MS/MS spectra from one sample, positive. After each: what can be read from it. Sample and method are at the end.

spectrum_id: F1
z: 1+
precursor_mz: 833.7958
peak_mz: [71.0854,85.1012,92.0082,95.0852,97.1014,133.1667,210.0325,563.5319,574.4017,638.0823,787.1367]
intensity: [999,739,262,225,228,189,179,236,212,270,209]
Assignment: Peaks explained: 85.1012 C6H13+, 71.0854 C5H11+. Ion formula probably C54H105O5+. Eluted at 28.0 min. CE 30.

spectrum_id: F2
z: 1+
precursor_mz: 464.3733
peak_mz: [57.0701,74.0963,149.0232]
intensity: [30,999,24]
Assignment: Ion formula probably C28H50NO4+. (p = 0.78). Eluted at 28.0 min. CE 30.

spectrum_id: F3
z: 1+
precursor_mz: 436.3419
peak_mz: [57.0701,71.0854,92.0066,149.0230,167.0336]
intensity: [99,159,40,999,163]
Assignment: Fragment formulas: 167.0336 C8H7O4+, 149.0230 C8H5O3+, 71.0854 C5H11+, 57.0701 C4H9+. Ion C26H46NO4+, likely [M+NH4]+ of C26H42O4; structure open. Class: Benzene and substituted derivatives. (p = 0.93). Eluted at 28.0 min. CE 30.
Structure candidates for C26H42O4 [M+NH4]+, most likely first: 0.11 Dinonyl phthalate, CCCCCCCCCOC(=O)c1ccccc1C(=O)OCCCCCCCCC | 0.05 Octyl decyl phthalate, CCCCCCCCCCOC(=O)c1ccccc1C(=O)OCCCCCCCC | 0.04 1-O-heptyl 2-O-undecyl benzene-1,2-dicarboxylate, CCCCCCCCCCCOC(=O)c1ccccc1C(=O)OCCCCCCC | 0.03 bis(2-ethylheptyl) benzene-1,2-dicarboxylate, CCCCCC(CC)COC(=O)c1ccccc1C(=O)OCC(CC)CCCCC | 0.77 other

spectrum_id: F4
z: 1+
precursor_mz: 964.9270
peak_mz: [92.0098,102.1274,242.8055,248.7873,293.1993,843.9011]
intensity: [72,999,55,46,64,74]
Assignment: Ion formula probably C61H122NO6+. Class: Glycerolipids. (p = 0.74). Eluted at 28.1 min. CE 30.

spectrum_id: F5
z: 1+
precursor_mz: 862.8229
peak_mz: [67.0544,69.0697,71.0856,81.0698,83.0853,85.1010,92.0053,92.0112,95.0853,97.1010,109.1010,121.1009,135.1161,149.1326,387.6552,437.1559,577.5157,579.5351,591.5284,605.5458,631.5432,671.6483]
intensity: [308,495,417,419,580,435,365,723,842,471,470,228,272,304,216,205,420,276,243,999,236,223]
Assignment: Ion formula probably C55H108NO5+. This scan alone may not settle the call. (p = 0.86). Eluted at 28.1 min. CE 30.

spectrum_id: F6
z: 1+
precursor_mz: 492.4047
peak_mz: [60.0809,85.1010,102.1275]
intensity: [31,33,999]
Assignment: Ion formula probably C30H54NO4+. (p = 0.81). Eluted at 28.1 min. CE 30.

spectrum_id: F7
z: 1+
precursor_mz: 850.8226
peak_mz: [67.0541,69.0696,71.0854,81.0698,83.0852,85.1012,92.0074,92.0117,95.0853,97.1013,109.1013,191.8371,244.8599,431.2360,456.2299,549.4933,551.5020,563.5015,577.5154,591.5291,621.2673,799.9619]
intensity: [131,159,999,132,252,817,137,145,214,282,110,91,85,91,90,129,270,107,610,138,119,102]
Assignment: Peaks explained: 551.5020 C35H67O4+, 97.1013 C7H13+, 95.0853 C7H11+, 85.1012 C6H13+, 83.0852 C6H11+, 71.0854 C5H11+. Ion C54H108NO5+, likely [M+NH4]+ of C54H104O5; structure open. (p = 0.86). Eluted at 28.1 min. CE 30.

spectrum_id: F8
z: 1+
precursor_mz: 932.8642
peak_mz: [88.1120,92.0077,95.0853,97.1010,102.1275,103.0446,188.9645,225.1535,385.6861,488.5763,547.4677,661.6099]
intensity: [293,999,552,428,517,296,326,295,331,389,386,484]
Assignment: Ion formula C59H114NO6+; adduct and structure open. Eluted at 28.1 min. CE 30.

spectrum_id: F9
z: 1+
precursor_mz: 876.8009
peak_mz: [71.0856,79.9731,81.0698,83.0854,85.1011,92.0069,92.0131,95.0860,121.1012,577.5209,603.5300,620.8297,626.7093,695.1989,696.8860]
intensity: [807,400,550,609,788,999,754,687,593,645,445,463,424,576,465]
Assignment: Fragments: 121.1012 C9H13+, 95.0860 C7H11+, 85.1011 C6H13+, 83.0854 C6H11+, 81.0698 C6H9+, 71.0856 C5H11+. Ion formula C55H106NO6+; adduct and structure open. Class: Glycerolipids. (p = 1.00). Eluted at 28.1 min. CE 30.

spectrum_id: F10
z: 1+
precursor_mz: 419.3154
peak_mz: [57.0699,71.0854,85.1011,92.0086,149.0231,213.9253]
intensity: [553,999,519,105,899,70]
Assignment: Fragments: 149.0231 C8H5O3+, 85.1011 C6H13+, 71.0854 C5H11+, 57.0699 C4H9+. Ion C26H43O4+, likely [M+H]+ of C26H42O4; structure open. (p = 0.98). Eluted at 28.1 min. CE 30.
Structure candidates for C26H42O4 [M+H]+, most likely first: 0.30 Diisononyl phthalate, CC(C)CCCCCCOC(=O)c1ccccc1C(=O)OCCCCCCC(C)C | 0.05 Bis(3,5,5-trimethylhexyl) phthalate, CC(CCOC(=O)c1ccccc1C(=O)OCCC(C)CC(C)(C)C)CC(C)(C)C | 0.03 bis(2,4-dimethylheptyl) benzene-1,2-dicarboxylate, CCCC(C)CC(C)COC(=O)c1ccccc1C(=O)OCC(C)CC(C)CCC | 0.62 other

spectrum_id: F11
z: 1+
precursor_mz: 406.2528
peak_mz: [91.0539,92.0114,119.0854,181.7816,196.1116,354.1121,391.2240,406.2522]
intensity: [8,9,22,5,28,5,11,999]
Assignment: Peaks explained: 196.1116 C14H14N+, 119.0854 C9H11+, 91.0539 C7H7+. Tentatively diAMS, CC(C)(c1ccccc1)c1ccc(Nc2ccc(C(C)(C)c3ccccc3)cc2)cc1 (C30H31N, [M+H]+). Class: Benzene and substituted derivatives. (p = 0.68). Eluted at 28.1 min. CE 30.
Structure candidates for C30H31N [M+H]+, most likely first: 0.68 diAMS, CC(C)(c1ccccc1)c1ccc(Nc2ccc(C(C)(C)c3ccccc3)cc2)cc1 | 0.32 other

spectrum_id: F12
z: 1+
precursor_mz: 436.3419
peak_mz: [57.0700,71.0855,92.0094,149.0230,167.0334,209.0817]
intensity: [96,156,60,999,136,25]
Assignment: Assigned ions: 167.0334 C8H7O4+, 149.0230 C8H5O3+, 71.0855 C5H11+. Ion C26H46NO4+, likely [M+NH4]+ of C26H42O4; structure open. (p = 0.92). Eluted at 28.1 min. CE 30.
Structure candidates for C26H42O4 [M+NH4]+, most likely first: 0.11 Dinonyl phthalate, CCCCCCCCCOC(=O)c1ccccc1C(=O)OCCCCCCCCC | 0.05 Octyl decyl phthalate, CCCCCCCCCCOC(=O)c1ccccc1C(=O)OCCCCCCCC | 0.04 1-O-heptyl 2-O-undecyl benzene-1,2-dicarboxylate, CCCCCCCCCCCOC(=O)c1ccccc1C(=O)OCCCCCCC | 0.03 bis(2-ethylheptyl) benzene-1,2-dicarboxylate, CCCCCC(CC)COC(=O)c1ccccc1C(=O)OCC(CC)CCCCC | 0.77 other

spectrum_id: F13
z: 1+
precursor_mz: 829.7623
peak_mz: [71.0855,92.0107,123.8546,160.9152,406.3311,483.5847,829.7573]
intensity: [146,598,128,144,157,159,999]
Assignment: Ion formula probably C52H102NaO5+. Eluted at 28.1 min. CE 30.

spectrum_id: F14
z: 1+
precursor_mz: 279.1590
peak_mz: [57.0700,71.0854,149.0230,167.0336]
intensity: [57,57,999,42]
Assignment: Peaks explained: 149.0230 C8H5O3+, 71.0854 C5H11+, 57.0700 C4H9+. Tentatively MEHP, CCCCC(CC)COC(=O)c1ccccc1C(=O)O (C16H22O4, [M+H]+). Class: Benzene and substituted derivatives. (p = 0.67). Eluted at 28.2 min. CE 30.
Structure candidates for C16H22O4 [M+H]+, most likely first: 0.67 MEHP, CCCCC(CC)COC(=O)c1ccccc1C(=O)O | 0.04 Octyl hydrogen phthalate, CCCCCCCCOC(=O)c1ccccc1C(=O)O | 0.29 other

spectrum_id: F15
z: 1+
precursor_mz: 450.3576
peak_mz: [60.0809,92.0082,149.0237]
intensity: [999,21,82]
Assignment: Assigned ions: 149.0237 C8H5O3+, 60.0809 C3H10N+. Ion formula probably C27H48NO4+. (p = 0.67). Eluted at 28.2 min. CE 30.

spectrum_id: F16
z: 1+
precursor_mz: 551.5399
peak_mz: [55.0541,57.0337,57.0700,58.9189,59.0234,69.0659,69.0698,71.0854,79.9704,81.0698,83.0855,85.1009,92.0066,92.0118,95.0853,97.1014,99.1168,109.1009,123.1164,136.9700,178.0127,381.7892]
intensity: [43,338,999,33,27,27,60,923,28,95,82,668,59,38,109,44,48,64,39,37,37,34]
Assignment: Low-mass fragments fit 95.0853 C7H11+, 85.1009 C6H13+, 71.0854 C5H11+, 57.0700 C4H9+, 57.0337 C3H5O+. Candidate ion formulas, none certain: C36H71O3+ 0.88. The first would be C36H70O3 as [M+H]+. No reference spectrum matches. Eluted at 28.2 min. CE 30.

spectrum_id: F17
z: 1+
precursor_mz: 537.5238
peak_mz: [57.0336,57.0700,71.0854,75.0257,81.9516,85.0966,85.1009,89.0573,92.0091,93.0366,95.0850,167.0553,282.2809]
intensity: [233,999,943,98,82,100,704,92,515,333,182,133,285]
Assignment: Candidate ion formulas, none certain: C35H69O3+ 0.86. The first would be C35H68O3 as [M+H]+. Under C35H69O3+: assigned ions: 95.0850 C7H11+, 85.1009 C6H13+, 71.0854 C5H11+, 57.0700 C4H9+, 57.0336 C3H5O+. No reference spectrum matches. Eluted at 28.2 min. CE 30.

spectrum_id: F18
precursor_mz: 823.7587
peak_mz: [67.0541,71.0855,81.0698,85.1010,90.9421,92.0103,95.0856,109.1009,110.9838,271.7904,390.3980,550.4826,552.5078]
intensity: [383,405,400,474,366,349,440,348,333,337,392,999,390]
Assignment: Ion formula C51H100NO6+; adduct and structure open. Class: Glycerolipids. What was isolated is the M+1 isotope of that ion. (p = 0.97). Eluted at 28.2 min. CE 30.

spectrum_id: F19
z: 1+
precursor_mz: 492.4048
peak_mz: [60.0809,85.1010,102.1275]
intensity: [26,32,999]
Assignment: Ion formula probably C30H54NO4+. (p = 0.81). Eluted at 28.2 min. CE 30.

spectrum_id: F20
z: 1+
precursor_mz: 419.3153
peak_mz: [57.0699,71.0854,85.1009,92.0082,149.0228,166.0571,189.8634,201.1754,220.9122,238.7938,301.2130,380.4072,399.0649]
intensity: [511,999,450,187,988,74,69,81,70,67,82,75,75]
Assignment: Peaks explained: 149.0228 C8H5O3+, 71.0854 C5H11+, 57.0699 C4H9+. Ion C26H43O4+, likely [M+H]+ of C26H42O4; structure open. Class: Benzene and substituted derivatives. (p = 0.96). Eluted at 28.2 min. CE 30.
Structure candidates for C26H42O4 [M+H]+, most likely first: 0.30 Diisononyl phthalate, CC(C)CCCCCCOC(=O)c1ccccc1C(=O)OCCCCCCC(C)C | 0.05 Bis(3,5,5-trimethylhexyl) phthalate, CC(CCOC(=O)c1ccccc1C(=O)OCCC(C)CC(C)(C)C)CC(C)(C)C | 0.03 bis(2,4-dimethylheptyl) benzene-1,2-dicarboxylate, CCCC(C)CC(C)COC(=O)c1ccccc1C(=O)OCC(C)CC(C)CCC | 0.62 other

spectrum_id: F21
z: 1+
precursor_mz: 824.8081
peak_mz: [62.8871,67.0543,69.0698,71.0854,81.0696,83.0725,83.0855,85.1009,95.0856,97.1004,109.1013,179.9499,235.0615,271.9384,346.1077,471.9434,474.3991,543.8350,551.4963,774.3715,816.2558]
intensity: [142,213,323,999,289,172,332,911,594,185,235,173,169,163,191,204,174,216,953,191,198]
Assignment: Main product ions: 95.0856 C7H11+, 85.1009 C6H13+, 71.0854 C5H11+. Ion formula probably C52H106NO5+. The spectrum may be mixed. Eluted at 28.2 min. CE 30.

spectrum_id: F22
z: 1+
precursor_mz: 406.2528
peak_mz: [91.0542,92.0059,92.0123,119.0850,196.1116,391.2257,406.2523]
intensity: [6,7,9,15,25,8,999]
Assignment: Fragments: 196.1116 C14H14N+, 119.0850 C9H11+, 91.0542 C7H7+. Tentatively diAMS, CC(C)(c1ccccc1)c1ccc(Nc2ccc(C(C)(C)c3ccccc3)cc2)cc1 (C30H31N, [M+H]+). Class: Benzene and substituted derivatives. (p = 0.68). Eluted at 28.2 min. CE 30.
Structure candidates for C30H31N [M+H]+, most likely first: 0.68 diAMS, CC(C)(c1ccccc1)c1ccc(Nc2ccc(C(C)(C)c3ccccc3)cc2)cc1 | 0.32 other

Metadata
Source: Mus musculus
Mass spectrometer: Thermo Q Exactive Orbitrap
Dose: 100 uM
Material: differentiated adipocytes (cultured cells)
Genotype: wild type
Strain: 3T3-L1
Treatment: odd-chain fatty acid mix (FA 15:0, FA 17:0)
Time: 96 h
Project: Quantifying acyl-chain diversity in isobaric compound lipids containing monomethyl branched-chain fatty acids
